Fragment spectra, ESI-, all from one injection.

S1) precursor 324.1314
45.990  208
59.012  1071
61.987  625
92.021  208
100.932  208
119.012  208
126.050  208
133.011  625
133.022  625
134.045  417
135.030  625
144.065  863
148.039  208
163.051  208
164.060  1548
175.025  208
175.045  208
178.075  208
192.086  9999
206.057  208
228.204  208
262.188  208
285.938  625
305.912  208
Neutral losses: C5H8O4 to 192.086. Low-mass fragments fit 144.065 C6H10NO3-, 59.012 C2H3O2-. No confident formula. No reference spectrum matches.

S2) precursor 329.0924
44.996  1039
59.013  831 = C2H3O2-
79.953  3950
80.961  2817
108.055  416 = C5H6N3-
120.995  416 = C3H5O3S-
122.068  416
135.073  208
136.995  208
137.077  208
137.989  416
144.062  208
148.005  623 = C4H6NO3S-
148.017  208
148.085  208
160.038  623 = C9H6NO2-
161.082  623 = C8H9N4-
162.020  3811
163.007  416
163.105  416
165.075  416
166.993  416
167.001  416
180.033  9999
187.096  416
189.111  1247
190.032  416
198.956  416
201.119  416
208.028  2009
269.241  831
269.269  416
283.087  831
283.262  416
301.092  416 = C11H17N4O4S- (loss of CO)
329.091  2193 = C12H17N4O5S- (precursor)
Best ion formula, uncertain: C12H17N4O5S-. (p = 0.61).

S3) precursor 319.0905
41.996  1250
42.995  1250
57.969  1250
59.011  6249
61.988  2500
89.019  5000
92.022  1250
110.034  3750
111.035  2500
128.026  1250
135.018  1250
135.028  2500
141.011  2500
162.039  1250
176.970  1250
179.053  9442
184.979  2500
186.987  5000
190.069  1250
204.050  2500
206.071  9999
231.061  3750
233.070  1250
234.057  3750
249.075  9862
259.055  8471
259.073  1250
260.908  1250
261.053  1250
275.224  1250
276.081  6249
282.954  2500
Neutral losses: HNCO to 276.081. Low-mass fragments fit 110.034 C4H4N3O-. No confident formula. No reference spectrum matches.

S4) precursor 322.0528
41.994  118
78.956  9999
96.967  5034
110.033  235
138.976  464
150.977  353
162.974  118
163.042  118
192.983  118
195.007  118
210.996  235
Likely inorganic or metal-containing ion. (p = 0.80).

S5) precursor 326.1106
59.011  1235
134.045  9999
144.043  408 = C9H6NO-
147.030  166
190.036  573
266.087  107
Likely Adenosine, Nc1ncnc2c1ncn2C1OC(CO)C(O)C1O (C10H13N5O4, [M+CH3COO]-). Class: Purine nucleosides. (p = 0.72).
Candidates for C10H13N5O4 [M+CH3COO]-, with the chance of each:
  72% Adenosine, Nc1ncnc2c1ncn2C1OC(CO)C(O)C1O
  28% not listed

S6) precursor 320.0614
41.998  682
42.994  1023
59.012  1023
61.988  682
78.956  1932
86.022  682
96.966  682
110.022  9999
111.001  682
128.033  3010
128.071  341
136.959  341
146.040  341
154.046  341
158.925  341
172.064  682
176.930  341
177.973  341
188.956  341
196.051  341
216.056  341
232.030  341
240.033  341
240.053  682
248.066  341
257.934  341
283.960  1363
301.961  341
Low-mass fragments fit 86.022 C3H4NO2-, 59.012 C2H3O2-. No confident formula. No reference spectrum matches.

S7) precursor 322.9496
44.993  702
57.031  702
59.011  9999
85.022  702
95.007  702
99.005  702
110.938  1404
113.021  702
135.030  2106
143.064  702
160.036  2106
Ion C8H10Cl3O7-, likely [M-H]- of C8H11Cl3O7; structure open. Some main peaks are unassigned, so the spectrum may be mixed.

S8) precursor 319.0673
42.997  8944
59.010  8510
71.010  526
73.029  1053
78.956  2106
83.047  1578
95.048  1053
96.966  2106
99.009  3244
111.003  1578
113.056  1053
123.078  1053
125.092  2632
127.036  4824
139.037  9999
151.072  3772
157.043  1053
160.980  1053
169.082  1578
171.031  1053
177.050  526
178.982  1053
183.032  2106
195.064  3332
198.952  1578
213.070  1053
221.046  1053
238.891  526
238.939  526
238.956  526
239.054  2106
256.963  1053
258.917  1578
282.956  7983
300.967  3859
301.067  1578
Best ion formula, uncertain: C12H15O10-. Some main peaks are unassigned, so the spectrum may be mixed.

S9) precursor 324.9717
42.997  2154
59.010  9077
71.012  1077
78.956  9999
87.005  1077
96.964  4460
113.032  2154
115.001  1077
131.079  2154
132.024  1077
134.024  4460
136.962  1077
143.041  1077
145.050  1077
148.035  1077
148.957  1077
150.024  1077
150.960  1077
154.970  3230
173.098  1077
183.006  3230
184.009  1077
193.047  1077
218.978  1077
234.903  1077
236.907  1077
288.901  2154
Low-mass fragments fit 115.001 C4H3O4-, 71.012 C3H3O2-. No confident formula. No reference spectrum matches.

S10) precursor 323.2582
42.995  257
44.996  514
45.988  257
59.011  3608
61.987  1012
79.952  257
80.965  257
85.021  257
96.959  514
116.926  257
125.031  257
129.017  257
143.066  514
157.082  257
157.115  514
157.126  770
183.009  257
193.031  257
227.123  257
227.164  499 = C13H23O3- (loss of C7H12)
227.200  9999 = C14H27O2- (loss of C6H8O)
255.229  514 = C16H31O2- (loss of C4H4O)
274.879  257
283.260  257
305.244  257
311.172  1012
323.258  514 = C20H35O3- (precursor)
Best ion formula, uncertain: C20H35O3-. (p = 0.80).

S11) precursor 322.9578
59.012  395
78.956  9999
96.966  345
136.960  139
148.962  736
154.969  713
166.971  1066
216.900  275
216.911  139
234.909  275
Likely inorganic or metal-containing ion. (p = 0.80).

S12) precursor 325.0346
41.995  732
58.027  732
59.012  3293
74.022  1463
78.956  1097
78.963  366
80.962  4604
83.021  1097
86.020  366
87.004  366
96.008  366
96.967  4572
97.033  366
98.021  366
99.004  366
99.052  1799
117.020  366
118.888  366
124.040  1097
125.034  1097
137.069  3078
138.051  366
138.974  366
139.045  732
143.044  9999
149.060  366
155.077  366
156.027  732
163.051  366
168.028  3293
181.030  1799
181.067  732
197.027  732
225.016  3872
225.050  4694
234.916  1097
Low-mass fragments fit 124.040 C6H6NO2-, 74.022 C2H4NO2-, 59.012 C2H3O2-. No confident formula. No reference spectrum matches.

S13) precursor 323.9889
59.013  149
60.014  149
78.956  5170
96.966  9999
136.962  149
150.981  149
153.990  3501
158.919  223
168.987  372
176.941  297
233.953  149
Likely inorganic or metal-containing ion. (p = 0.80).

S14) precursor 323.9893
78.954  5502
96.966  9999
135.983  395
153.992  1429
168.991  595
Likely inorganic or metal-containing ion. (p = 0.80).

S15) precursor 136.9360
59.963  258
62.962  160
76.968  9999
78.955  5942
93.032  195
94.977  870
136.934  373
Likely inorganic or metal-containing ion. (p = 0.80).

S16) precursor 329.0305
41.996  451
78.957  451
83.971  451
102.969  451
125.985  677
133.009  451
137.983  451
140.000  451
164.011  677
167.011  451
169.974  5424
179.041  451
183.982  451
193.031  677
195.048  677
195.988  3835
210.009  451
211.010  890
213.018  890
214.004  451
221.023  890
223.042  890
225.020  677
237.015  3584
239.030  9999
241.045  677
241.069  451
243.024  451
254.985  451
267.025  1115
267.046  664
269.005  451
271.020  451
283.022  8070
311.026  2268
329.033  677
Ion formula C16H9O8-; adduct and structure open. Some main peaks are unassigned, so the spectrum may be mixed.
